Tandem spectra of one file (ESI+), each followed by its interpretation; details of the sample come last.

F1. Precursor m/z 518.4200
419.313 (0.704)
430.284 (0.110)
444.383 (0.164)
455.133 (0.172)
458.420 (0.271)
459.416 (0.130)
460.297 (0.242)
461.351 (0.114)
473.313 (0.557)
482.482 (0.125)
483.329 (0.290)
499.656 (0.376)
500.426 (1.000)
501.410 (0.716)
Ion formula probably C32H56NO4+. This scan alone may not settle the call. Much of the strong signal is not assigned to this ion. RT = 4607 s

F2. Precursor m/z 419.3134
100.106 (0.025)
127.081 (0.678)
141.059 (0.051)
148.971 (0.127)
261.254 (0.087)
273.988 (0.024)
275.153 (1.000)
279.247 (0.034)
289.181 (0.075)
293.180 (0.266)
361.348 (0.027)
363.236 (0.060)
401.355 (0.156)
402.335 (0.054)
The ion is C26H43O4+. This scan alone may not settle the call. Much of the strong signal is not assigned to this ion. RT = 4618 s

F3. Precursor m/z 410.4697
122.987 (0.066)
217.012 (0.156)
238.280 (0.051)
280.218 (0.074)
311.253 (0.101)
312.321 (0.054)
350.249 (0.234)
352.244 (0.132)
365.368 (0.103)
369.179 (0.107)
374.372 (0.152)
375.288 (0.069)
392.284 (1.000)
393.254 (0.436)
Ion formula probably C28H60N+. RT = 4624 s

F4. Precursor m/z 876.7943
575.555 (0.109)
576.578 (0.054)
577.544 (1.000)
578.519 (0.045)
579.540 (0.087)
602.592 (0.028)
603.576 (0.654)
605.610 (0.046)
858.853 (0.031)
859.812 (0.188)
The ion is C55H106NO6+. This scan alone may not settle the call. RT = 4625 s

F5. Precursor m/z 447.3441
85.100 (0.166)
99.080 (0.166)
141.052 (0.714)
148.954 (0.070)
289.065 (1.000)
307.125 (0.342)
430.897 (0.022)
Likely formula C28H46O4 ([M+H]+, ion C28H47O4+). Much of the strong signal is not assigned to this ion. RT = 4632 s

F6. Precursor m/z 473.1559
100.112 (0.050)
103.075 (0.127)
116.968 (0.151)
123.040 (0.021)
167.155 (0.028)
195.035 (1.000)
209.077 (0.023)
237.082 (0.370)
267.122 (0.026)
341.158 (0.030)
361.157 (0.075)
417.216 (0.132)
Low-mass fragments fit 103.075 C5H11O2+, 100.112 C6H14N+. No confident formula. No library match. RT = 4632 s

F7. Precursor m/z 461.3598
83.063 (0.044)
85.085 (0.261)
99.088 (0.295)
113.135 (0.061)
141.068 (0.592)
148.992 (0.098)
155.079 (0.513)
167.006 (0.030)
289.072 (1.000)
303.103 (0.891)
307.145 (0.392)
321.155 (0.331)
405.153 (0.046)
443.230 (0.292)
The ion is C29H49O4+. This scan alone may not settle the call. Much of the strong signal is not assigned to this ion. RT = 4641 s

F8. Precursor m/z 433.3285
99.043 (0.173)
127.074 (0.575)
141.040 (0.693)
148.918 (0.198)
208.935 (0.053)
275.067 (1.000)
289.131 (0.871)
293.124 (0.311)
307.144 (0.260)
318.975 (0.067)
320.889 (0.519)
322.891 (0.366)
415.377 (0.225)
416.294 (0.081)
Ion formula probably C27H45O4+. Much of the strong signal is not assigned to this ion. RT = 4641 s

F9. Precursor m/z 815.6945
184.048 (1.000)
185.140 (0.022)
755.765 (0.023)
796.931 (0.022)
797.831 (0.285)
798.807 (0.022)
Ion formula probably C47H96N2O6P+. RT = 4643 s

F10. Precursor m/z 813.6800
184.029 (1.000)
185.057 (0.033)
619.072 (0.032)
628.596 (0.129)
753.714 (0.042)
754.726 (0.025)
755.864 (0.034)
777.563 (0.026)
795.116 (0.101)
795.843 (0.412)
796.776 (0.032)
Ion formula probably C47H94N2O6P+. This scan alone may not settle the call. RT = 4645 s

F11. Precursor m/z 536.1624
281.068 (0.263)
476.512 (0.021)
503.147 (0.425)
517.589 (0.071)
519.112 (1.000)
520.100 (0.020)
Reads as siloxane background ion. This scan alone may not settle the call. RT = 4648 s

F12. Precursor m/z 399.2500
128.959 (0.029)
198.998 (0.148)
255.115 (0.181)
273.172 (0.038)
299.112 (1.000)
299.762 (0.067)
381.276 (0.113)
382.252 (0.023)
The ion is C18H40O7P+. This scan alone may not settle the call. Much of the strong signal is not assigned to this ion. RT = 4649 s

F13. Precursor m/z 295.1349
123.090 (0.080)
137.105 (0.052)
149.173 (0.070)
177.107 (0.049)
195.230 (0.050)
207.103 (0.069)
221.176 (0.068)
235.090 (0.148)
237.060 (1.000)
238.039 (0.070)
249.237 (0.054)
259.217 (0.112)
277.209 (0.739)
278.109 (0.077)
Reads as siloxane background ion. This scan alone may not settle the call. RT = 4654 s

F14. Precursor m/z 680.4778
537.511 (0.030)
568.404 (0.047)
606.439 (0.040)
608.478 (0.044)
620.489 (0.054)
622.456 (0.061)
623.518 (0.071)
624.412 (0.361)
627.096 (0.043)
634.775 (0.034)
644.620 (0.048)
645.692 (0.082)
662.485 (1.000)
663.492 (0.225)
Ion formula probably C42H67NO4P+. This ion alone may not settle the call. Much of the strong signal is not assigned to this ion. RT = 4657 s

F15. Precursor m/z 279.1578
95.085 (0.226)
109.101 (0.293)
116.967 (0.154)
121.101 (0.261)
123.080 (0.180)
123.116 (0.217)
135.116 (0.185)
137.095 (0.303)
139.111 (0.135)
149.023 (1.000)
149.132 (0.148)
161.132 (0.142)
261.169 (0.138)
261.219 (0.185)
Likely formula C16H22O4 ([M+H]+, ion C16H23O4+). RT = 4657 s.
Annotated peaks: m/z 95.085 C7H11+; m/z 109.101 C8H13+; m/z 121.101 C9H13+; m/z 123.080 C8H11O+; m/z 123.116 C9H15+; m/z 135.116 C10H15+; m/z 137.095 C9H13O+; m/z 139.111 C9H15O+; m/z 149.023 C8H5O3+; m/z 149.132 C11H17+; m/z 161.132 C12H17+
Chance of each structure for C16H22O4 [M+H]+: Dibutyl phthalate, CCCCOC(=O)c1ccccc1C(=O)OCCCC: 0.22; Diisobutyl phthalate, CC(C)COC(=O)c1ccccc1C(=O)OCC(C)C: 0.10; MEHP, CCCCC(CC)COC(=O)c1ccccc1C(=O)O: 0.09; Octyl hydrogen phthalate, CCCCCCCCOC(=O)c1ccccc1C(=O)O: 0.05; none of these: 0.54

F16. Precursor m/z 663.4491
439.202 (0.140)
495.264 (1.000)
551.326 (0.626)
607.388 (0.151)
Likely Tris(2,4-di-tert-butylphenyl)phosphate, CC(C)(C)c1ccc(OP(=O)(Oc2ccc(C(C)(C)C)cc2C(C)(C)C)Oc2ccc(C(C)(C)C)cc2C(C)(C)C)c(C(C)(C)C)c1 (C42H63O4P, [M+H]+). RT = 4659 s.
Annotated peaks: m/z 439.202 C26H32O4P+; m/z 495.264 C30H40O4P+; m/z 551.326 C34H48O4P+; m/z 607.388 C38H56O4P+ (loss of C4H8)
Chance of each structure for C42H63O4P [M+H]+: Tris(2,4-di-tert-butylphenyl)phosphate, CC(C)(C)c1ccc(OP(=O)(Oc2ccc(C(C)(C)C)cc2C(C)(C)C)Oc2ccc(C(C)(C)C)cc2C(C)(C)C)c(C(C)(C)C)c1: 0.80; tris(3,5-ditert-butylphenyl) phosphate, CC(C)(C)c1cc(OP(=O)(Oc2cc(C(C)(C)C)cc(C(C)(C)C)c2)Oc2cc(C(C)(C)C)cc(C(C)(C)C)c2)cc(C(C)(C)C)c1: 0.04; none of these: 0.16

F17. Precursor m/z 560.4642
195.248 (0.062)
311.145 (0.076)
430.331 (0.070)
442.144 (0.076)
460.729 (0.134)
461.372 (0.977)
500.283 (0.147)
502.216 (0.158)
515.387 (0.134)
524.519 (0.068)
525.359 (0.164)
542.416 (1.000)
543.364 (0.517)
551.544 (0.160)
Ion formula probably C35H62NO4+. This scan alone may not settle the call. Much of the strong signal is not assigned to this ion. RT = 4662 s

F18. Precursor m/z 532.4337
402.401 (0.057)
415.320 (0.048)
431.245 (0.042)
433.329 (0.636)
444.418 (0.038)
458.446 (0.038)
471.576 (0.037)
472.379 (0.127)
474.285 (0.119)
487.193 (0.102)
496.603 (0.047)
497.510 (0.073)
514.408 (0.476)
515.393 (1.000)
Ion formula probably C33H58NO4+. RT = 4663 s

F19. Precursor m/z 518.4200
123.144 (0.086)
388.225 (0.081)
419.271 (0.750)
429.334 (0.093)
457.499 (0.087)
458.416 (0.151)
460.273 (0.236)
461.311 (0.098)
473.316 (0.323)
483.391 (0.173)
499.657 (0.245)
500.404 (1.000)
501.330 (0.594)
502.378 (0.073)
Ion formula probably C32H56NO4+. This scan alone may not settle the call. RT = 4669 s

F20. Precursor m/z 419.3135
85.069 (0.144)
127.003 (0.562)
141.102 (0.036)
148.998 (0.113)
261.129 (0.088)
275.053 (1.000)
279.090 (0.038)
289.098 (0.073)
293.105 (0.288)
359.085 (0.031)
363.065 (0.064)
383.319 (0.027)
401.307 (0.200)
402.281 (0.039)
The ion is C26H43O4+. This scan alone may not settle the call. Much of the strong signal is not assigned to this ion. RT = 4678 s

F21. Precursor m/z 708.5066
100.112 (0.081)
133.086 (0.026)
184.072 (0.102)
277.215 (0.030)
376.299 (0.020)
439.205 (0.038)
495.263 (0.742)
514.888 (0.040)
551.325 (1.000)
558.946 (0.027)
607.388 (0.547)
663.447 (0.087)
Low-mass fragments fit 100.112 C6H14N+. Formula candidates: C37H76NO7P2+ (74% of fragment height). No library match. RT = 4684 s

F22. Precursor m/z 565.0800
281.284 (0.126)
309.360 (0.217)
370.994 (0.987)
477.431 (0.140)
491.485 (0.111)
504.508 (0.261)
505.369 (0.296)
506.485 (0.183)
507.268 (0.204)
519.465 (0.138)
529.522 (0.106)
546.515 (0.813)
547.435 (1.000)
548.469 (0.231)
Ion formula probably C16H27N2O16P2+. This scan alone may not settle the call. RT = 4689 s

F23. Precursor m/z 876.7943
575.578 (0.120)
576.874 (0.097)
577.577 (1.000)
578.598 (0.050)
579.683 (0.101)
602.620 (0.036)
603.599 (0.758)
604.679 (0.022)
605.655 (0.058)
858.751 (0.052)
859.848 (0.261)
The ion is C55H106NO6+. This scan alone may not settle the call. RT = 4697 s

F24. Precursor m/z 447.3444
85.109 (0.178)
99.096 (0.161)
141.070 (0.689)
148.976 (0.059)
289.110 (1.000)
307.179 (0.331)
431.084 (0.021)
Ion formula probably C28H47O4+. This scan alone may not settle the call. Much of the strong signal is not assigned to this ion. RT = 4701 s

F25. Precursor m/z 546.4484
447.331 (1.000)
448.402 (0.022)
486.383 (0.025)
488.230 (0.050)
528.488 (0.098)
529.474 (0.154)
Ion formula probably C34H60NO4+. This scan alone may not settle the call. RT = 4701 s.
Annotated peaks: m/z 447.331 C27H45NO4+•

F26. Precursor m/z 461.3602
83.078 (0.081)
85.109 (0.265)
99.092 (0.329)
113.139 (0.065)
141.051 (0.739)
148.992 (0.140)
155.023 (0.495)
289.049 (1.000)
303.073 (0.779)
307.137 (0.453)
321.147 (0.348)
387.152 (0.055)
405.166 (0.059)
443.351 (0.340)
The ion is C29H49O4+. This scan alone may not settle the call. Much of the strong signal is not assigned to this ion. RT = 4702 s

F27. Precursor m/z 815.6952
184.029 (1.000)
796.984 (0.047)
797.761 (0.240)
Ion formula probably C47H96N2O6P+. RT = 4704 s

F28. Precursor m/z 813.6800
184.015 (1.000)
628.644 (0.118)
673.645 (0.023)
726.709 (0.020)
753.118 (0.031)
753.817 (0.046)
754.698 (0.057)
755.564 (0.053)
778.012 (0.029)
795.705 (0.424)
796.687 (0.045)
Ion formula probably C47H94N2O6P+. This scan alone may not settle the call. RT = 4710 s.
Annotated peaks: m/z 184.015 C7H7NO3P+

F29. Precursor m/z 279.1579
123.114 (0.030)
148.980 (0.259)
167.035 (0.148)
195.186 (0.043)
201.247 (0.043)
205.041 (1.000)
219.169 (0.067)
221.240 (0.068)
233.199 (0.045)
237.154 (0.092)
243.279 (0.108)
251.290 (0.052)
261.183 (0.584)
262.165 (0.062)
The ion is C16H23O4+. This scan alone may not settle the call. Much of the strong signal is not assigned to this ion. RT = 4719 s

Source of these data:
Organism or sample type: Mus musculus
MS platform: LTQ Orbitrap Velos
Study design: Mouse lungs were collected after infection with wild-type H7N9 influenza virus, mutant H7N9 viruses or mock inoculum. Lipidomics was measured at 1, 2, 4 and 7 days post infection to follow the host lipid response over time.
Sample: time: 1 days; method: lipidomics LC-MS/MS positive mode, LTQ Orbitrap Velos; material: lung
Data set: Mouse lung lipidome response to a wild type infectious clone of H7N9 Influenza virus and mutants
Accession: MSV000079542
